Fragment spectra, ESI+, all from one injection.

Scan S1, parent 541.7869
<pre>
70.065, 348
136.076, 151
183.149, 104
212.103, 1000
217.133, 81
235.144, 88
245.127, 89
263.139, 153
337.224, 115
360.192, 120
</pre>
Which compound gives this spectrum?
Small ions: 136.076 C8H10NO+, 70.065 C4H8N+. Commonly read as 136.076 (tyrosine immonium), 70.065 (proline immonium), though other structures fit. RT = 6.2 min

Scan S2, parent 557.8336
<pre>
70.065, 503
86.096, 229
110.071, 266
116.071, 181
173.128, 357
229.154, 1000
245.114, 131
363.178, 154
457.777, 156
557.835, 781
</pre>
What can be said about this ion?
Small ions: 173.128 C8H17N2O2+, 116.071 C5H10NO2+, 110.071 C5H8N3+, 86.096 C5H12N+, 70.065 C4H8N+. Commonly read as 110.071 (histidine immonium), 86.096 (leucine or isoleucine immonium), 70.065 (proline immonium), though other structures fit. RT = 6.3 min

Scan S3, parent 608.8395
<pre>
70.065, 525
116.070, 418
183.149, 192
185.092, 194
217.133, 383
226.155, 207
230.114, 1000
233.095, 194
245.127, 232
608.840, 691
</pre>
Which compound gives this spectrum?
Small ions: 116.070 C5H10NO2+, 70.065 C4H8N+. Commonly read as 70.065 (proline immonium), though other structures fit. RT = 6.3 min

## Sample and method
Instrument: impact II
Time: 24 h
Run type: medium control
Extract: C18 solid-phase extraction
Treatment: vehicle (DMSO)
Medium: LB
Title: Burkholderia trimethoprim SCFM2vsLB
Tags: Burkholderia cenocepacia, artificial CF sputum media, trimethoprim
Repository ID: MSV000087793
